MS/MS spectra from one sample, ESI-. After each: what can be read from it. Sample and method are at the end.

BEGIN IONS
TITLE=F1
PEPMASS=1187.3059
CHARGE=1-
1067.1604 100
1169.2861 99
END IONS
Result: Tentative composition C54H59O30-. A better scan would help confirm this. Some main peaks are unassigned, so the spectrum may be mixed. tR 2259 s. CE 35.

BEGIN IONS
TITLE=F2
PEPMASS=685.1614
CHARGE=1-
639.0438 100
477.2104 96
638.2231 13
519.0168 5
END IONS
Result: Tentative composition C29H33O19-. A better scan would help confirm this. Some main peaks are unassigned, so the spectrum may be mixed. tR 2268 s. CE 35.

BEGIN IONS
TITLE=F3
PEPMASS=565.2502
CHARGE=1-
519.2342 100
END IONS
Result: Formula candidates: C38H33N2O3- (80% of fragment height). tR 2272 s. CE 35.

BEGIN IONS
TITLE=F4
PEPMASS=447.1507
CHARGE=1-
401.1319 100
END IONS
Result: The ion is C19H27O12-. Another ion of the same compound would help confirm this. Some main peaks are unassigned, so the spectrum may be mixed. tR 2280 s. CE 35.

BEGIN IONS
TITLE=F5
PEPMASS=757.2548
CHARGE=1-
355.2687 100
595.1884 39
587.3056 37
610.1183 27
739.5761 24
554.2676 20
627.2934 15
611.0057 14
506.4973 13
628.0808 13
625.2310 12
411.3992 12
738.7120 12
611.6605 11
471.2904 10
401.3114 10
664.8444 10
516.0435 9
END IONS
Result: Tentative composition C34H45O19-. A better scan would help confirm this. Some main peaks are unassigned, so the spectrum may be mixed. tR 2292 s. CE 35.

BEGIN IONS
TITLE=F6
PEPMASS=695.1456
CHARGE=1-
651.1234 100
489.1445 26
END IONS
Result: Tentative composition C30H31O19-. tR 2301 s. CE 35.
Fragment ions: 651.1234 C28H27O18-

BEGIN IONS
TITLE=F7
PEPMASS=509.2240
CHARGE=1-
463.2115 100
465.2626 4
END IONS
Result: Tentative composition C22H37O13-. tR 2302 s. CE 35.

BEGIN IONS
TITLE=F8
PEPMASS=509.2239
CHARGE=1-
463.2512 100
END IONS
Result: Tentative composition C22H37O13-. Another ion of the same compound would help confirm this. Some main peaks are unassigned, so the spectrum may be mixed. tR 2304 s. CE 35.

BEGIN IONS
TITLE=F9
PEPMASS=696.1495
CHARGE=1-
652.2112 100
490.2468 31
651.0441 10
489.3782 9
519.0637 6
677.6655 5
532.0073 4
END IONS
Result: Tentative composition C30H31O19-. What was isolated is the M+1 isotope of that ion. tR 2304 s. CE 35.

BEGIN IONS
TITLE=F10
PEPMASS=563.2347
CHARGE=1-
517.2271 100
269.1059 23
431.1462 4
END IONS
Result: Tentative composition C25H39O14-. tR 2308 s. CE 35.
Fragment ions: 517.2271 C24H37O12-

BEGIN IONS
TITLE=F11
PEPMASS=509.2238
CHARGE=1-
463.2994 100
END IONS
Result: Tentative composition C22H37O13-. Another ion of the same compound would help confirm this. Some main peaks are unassigned, so the spectrum may be mixed. tR 2308 s. CE 35.

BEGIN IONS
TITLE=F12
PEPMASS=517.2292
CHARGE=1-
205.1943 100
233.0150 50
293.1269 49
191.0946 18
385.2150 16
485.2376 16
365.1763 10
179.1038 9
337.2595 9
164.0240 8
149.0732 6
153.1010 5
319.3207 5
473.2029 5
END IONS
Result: Tentative composition C24H37O12-. Another ion of the same compound would help confirm this. tR 2308 s. CE 35.

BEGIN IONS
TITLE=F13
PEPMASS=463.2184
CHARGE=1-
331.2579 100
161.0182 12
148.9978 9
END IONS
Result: Tentative composition C21H35O11-. A better scan would help confirm this. Some main peaks are unassigned, so the spectrum may be mixed. tR 2309 s. CE 35.

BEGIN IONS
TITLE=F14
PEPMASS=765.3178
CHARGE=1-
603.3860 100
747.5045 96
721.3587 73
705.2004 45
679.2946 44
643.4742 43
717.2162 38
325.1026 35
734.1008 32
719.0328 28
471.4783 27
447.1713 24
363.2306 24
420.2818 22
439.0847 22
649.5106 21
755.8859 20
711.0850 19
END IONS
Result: Tentative composition C34H53O19-. Some main peaks are unassigned, so the spectrum may be mixed. tR 2316 s. CE 35.

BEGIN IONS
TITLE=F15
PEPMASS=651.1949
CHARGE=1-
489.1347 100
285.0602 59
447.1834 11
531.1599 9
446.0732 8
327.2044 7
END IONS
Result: Tentative composition C30H35O16-. A better scan would help confirm this. Some main peaks are unassigned, so the spectrum may be mixed. tR 2317 s. CE 35.

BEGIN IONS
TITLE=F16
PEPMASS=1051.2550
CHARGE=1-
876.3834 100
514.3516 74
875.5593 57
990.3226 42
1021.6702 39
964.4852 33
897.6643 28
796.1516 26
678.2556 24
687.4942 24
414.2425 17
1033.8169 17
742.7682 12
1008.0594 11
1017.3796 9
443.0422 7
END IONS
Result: Tentative composition C46H51O28-. A better scan would help confirm this. Some main peaks are unassigned, so the spectrum may be mixed. tR 2325 s. CE 35.

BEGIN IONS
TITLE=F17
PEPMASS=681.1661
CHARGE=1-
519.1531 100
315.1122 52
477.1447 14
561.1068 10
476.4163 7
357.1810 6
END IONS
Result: Tentative composition C30H33O18-. A better scan would help confirm this. tR 2331 s. CE 35.
Fragment ions: 519.1531 C25H27O12-

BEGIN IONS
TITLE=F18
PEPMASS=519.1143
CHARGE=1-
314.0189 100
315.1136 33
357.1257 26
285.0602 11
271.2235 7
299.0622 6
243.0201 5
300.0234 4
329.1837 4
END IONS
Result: Tentative composition C24H23O13-. Possibly formed in the source. Some main peaks are unassigned, so the spectrum may be mixed. tR 2331 s. CE 35.

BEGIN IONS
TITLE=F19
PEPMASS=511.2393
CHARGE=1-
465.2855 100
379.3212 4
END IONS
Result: Tentative composition C22H39O13-. A better scan would help confirm this. Some main peaks are unassigned, so the spectrum may be mixed. tR 2340 s. CE 35.

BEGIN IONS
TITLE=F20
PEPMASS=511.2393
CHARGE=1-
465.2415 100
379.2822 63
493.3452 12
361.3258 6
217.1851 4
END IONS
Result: The ion is C22H39O13-. A better scan would help confirm this. tR 2344 s. CE 35.

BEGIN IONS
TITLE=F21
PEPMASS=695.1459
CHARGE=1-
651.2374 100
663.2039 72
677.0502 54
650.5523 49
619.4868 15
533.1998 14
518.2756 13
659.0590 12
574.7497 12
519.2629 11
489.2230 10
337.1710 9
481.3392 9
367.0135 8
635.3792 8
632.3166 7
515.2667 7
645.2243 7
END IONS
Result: Tentative composition C30H31O19-. Some main peaks are unassigned, so the spectrum may be mixed. tR 2344 s. CE 35.

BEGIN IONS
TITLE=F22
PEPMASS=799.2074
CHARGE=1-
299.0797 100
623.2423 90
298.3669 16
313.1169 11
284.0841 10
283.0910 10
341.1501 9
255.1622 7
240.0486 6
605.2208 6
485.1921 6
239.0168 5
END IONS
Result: Tentative composition C38H39O19-. A better scan would help confirm this. tR 2348 s. CE 35.

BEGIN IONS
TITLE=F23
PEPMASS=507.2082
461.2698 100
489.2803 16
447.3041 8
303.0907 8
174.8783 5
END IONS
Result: Tentative composition C22H35O13-. A better scan would help confirm this. Some main peaks are unassigned, so the spectrum may be mixed. tR 2353 s. CE 35.

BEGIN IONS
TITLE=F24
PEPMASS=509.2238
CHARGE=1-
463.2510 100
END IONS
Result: Tentative composition C22H37O13-. A better scan would help confirm this. Some main peaks are unassigned, so the spectrum may be mixed. tR 2357 s. CE 35.

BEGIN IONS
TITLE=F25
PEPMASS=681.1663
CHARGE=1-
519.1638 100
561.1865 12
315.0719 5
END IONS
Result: Tentative composition C30H33O18-. A better scan would help confirm this. tR 2362 s. CE 35.

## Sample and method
Listed for the study as a whole: Petroselinum crispum, blank sample
Acquired on: LTQ-FT (Thermo Fisher Scientific)
Sample: cultivar: Paramount; organism: Petroselinum crispum; tissue: shoot
Study: LC-MS analysis of parsley
Accession: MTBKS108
